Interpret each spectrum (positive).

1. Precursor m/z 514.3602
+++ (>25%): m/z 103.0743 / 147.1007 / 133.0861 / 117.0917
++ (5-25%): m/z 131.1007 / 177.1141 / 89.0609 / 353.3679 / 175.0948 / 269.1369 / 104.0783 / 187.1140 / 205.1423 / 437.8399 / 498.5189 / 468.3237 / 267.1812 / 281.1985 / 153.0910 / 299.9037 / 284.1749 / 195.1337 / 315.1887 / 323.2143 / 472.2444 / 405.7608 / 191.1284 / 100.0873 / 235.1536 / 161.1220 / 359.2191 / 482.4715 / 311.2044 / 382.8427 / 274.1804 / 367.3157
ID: Tentative composition C24H52NO10+. This spectrum alone may not be enough to confirm it. (p = 0.51). RT 5.6 min.
Possible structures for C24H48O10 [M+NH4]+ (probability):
  CCCCC(CC)C(=O)OCCOCCOCCOCCOCCOCCOCCOCCO (5%)
  CCCCCCCC(=O)OCCOCCOCCOCCOCCOCCOCCOCCO (5%)
  something else (90%)
Peaks:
  311.2044 C14H31O7+
  274.1804 C17H24NO2+
  269.1369 C14H21O5+
  267.1812 C12H27O6+
  235.1536 C11H23O5+
  205.1423 C10H21O4+
  191.1284 C9H19O4+
  187.1140 C13H15O+
  177.1141 C8H17O4+
  175.0948 C8H15O4+
  153.0910 C9H13O2+
  147.1007 C7H15O3+
  133.0861 C6H13O3+
  117.0917 C6H13O2+
  103.0743 C5H11O2+
  89.0609 C4H9O2+

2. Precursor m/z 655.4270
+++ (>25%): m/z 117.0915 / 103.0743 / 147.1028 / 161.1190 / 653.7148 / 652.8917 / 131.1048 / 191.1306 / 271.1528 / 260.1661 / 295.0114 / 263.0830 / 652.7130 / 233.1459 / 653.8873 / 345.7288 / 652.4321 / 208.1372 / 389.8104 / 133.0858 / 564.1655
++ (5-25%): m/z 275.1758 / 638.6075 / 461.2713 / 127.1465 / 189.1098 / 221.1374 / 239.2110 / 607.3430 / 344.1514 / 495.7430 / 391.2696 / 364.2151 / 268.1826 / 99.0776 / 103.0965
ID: Low-mass fragments fit 127.1465 C9H19+, 103.0965 C3H11N4+. RT 5.7 min.

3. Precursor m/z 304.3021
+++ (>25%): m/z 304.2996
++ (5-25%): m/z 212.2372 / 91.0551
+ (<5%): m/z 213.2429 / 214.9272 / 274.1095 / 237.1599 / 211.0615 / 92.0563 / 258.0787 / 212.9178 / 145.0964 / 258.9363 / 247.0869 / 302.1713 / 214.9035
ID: [M]+ of C21H38N; probably Benzododecinium, CCCCCCCCCCCC[N+](C)(C)Cc1ccccc1 or a near isomer. This scan alone may not settle the call. (p = 0.90). RT 5.7 min.
Possible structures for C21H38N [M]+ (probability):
  Benzododecinium, CCCCCCCCCCCC[N+](C)(C)Cc1ccccc1 (90%)
  something else (10%)
Peaks:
  304.2996 C21H38N+ precursor
  212.2372 C14H30N+ (C7H8 lost)
  91.0551 C7H7+

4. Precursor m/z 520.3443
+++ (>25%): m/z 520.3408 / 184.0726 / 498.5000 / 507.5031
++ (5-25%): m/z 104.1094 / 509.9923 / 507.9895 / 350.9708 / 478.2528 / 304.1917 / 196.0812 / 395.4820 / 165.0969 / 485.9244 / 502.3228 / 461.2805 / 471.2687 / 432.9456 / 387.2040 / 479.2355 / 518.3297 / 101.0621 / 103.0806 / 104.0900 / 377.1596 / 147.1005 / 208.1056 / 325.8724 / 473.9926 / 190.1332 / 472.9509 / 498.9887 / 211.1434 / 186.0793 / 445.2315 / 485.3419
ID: The ion is C26H51NO7P+. This scan alone may not settle the call. RT 5.7 min.

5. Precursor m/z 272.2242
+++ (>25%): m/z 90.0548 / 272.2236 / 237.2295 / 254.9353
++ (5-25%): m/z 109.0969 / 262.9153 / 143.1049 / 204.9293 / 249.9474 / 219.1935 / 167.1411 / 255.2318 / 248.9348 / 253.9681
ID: The ion is C15H30NO3+. This scan alone may not settle the call. RT 5.7 min.

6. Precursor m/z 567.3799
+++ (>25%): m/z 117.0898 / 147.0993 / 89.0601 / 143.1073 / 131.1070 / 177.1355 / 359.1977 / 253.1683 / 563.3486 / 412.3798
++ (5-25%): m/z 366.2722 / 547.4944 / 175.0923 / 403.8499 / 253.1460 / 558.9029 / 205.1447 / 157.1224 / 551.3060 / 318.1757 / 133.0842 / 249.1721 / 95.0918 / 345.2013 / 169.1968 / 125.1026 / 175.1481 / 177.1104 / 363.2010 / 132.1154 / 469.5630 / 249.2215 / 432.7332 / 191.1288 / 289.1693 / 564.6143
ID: Low-mass fragments fit 169.1968 C12H25+, 89.0601 C4H9O2+. Often a marker: 89.0601 (polyethylene glycol unit); isomers are possible. RT 5.8 min.

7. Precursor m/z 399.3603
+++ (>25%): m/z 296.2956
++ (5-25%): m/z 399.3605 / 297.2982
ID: [M+H]+ of C23H46N2O3; probably pendecamaine, CCCCCCCCCCCCCCCC(=O)NCCC[N+](C)(C)CC(=O)[O-] or a near isomer. (p = 0.80). RT 5.8 min.
Possible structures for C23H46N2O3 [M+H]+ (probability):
  pendecamaine, CCCCCCCCCCCCCCCC(=O)NCCC[N+](C)(C)CC(=O)[O-] (80%)
  something else (20%)
Peaks:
  399.3605 C23H47N2O3+ precursor
  296.2956 C19H38NO+

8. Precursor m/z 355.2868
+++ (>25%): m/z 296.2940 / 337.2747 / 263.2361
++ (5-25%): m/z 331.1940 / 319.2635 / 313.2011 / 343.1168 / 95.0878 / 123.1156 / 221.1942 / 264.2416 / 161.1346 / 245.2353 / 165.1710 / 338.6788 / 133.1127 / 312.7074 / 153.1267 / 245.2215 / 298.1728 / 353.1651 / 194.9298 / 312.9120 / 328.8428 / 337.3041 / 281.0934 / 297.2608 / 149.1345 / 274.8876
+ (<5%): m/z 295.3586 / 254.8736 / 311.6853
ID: Tentative composition C21H39O4+. This scan alone may not settle the call. Much of the strong signal is not assigned to this ion. RT 5.9 min.

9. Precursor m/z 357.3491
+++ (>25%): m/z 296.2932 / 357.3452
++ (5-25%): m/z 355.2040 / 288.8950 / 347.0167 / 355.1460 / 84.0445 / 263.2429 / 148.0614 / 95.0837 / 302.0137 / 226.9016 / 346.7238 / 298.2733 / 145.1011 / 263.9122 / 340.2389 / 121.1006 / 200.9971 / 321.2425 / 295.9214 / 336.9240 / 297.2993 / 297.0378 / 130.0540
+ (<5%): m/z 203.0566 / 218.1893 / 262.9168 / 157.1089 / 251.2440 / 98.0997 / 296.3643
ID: Ion C21H45N2O2+, likely [M+H]+ of C21H44N2O2; structure open. This scan alone may not settle the call. (p = 0.88). RT 5.9 min.
Possible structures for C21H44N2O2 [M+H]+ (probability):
  3-(hexadecanoylamino)-N,N-dimethylpropan-1-amine oxide, CCCCCCCCCCCCCCCC(=O)NCCC[N+](C)(C)[O-] (39%)
  something else (61%)
Peaks:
  357.3452 C21H45N2O2+ precursor
  298.2733 C18H36NO2+ (C3H9N lost)
  296.2932 C19H38NO+ (C2H7NO lost)
  145.1011 C11H13+
  121.1006 C9H13+
  95.0837 C7H11+
  84.0445 C4H6NO+

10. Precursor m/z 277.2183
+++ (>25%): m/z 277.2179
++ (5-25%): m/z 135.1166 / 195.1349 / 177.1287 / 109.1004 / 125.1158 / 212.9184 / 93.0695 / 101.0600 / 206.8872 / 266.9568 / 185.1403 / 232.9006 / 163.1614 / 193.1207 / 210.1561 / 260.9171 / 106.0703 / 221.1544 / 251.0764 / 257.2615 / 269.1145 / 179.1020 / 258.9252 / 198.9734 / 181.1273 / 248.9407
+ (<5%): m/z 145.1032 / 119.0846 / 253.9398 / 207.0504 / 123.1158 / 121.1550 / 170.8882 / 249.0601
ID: Tentative composition C18H29O2+. This scan alone may not settle the call. RT 5.9 min.

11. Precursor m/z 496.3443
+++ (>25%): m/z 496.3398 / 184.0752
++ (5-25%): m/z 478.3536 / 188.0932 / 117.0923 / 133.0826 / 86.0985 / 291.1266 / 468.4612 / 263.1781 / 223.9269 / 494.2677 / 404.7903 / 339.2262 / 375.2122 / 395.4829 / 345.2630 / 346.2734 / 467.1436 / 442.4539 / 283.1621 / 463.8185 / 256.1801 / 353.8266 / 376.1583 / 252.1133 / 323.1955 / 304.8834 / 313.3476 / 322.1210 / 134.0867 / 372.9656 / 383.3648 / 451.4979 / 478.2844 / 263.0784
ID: Tentative composition C24H51NO7P+. This scan alone may not settle the call. RT 5.9 min.

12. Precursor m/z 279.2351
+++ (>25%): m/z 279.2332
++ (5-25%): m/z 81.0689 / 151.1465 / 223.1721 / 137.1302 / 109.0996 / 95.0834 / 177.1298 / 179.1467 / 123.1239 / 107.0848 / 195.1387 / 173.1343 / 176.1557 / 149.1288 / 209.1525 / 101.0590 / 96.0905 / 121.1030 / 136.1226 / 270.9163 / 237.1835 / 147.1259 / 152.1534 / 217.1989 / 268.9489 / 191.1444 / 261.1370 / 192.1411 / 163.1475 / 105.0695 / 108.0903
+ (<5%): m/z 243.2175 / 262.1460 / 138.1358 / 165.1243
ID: The ion is C18H31O2+. This scan alone may not settle the call. RT 5.9 min.

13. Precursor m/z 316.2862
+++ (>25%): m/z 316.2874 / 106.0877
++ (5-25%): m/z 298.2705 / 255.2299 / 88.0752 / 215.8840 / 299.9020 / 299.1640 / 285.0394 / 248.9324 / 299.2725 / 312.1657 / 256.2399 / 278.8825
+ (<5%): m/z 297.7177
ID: [M+H]+ of C18H37NO3; a weak lead is N,N-bis(2-hydroxyethyl)tetradecanamide, CCCCCCCCCCCCCC(=O)N(CCO)CCO or something close to it. (p = 0.59). RT 6.0 min.
Possible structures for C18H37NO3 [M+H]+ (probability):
  N,N-bis(2-hydroxyethyl)tetradecanamide, CCCCCCCCCCCCCC(=O)N(CCO)CCO (59%)
  something else (41%)
Peaks:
  316.2874 C18H38NO3+ precursor
  255.2299 C16H31O2+ (C2H7NO lost)
  106.0877 C4H12NO2+
  88.0752 C4H10NO+

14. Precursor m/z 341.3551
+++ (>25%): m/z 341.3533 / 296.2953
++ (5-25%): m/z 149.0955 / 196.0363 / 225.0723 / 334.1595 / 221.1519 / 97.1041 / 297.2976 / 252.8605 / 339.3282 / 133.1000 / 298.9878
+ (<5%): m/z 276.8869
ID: The ion is C21H45N2O+. This scan alone may not settle the call. RT 6.0 min.

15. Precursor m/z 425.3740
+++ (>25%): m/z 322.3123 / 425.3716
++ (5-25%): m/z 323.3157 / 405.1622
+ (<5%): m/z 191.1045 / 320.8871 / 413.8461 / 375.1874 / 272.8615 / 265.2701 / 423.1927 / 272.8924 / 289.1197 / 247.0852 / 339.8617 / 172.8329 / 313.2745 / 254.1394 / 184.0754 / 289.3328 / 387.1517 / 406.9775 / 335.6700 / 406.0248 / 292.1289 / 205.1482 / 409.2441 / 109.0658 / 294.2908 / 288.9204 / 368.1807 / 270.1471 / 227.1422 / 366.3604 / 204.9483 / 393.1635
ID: Tentative composition C25H49N2O3+. (p = 0.56). RT 6.0 min.
Possible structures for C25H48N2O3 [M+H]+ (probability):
  CCCCCCCCC=CCCCCCCCC(=O)NCCC[N+](C)(C)CC(=O)[O-] (43%)
  something else (57%)
Peaks:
  425.3716 C25H49N2O3+ precursor
  322.3123 C21H40NO+

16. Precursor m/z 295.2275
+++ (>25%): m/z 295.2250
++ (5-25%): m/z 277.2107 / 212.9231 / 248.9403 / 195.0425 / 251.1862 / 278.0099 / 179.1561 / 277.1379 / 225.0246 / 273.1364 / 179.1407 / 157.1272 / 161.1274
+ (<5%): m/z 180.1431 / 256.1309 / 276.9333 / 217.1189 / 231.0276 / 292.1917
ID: The ion is C18H31O3+. This scan alone may not settle the call. RT 6.1 min.

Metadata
Organism: Homo sapiens
Mass spectrometer: maXis
Preparation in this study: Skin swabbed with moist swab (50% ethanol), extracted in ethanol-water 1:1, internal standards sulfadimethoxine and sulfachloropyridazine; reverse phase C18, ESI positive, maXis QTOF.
Method: C18 reverse phase, ESI positive, maXis
Extract: ethanol-water 1:1
Material: facial skin swab
Clinical group: healthy
Study: Shiseido skin samples
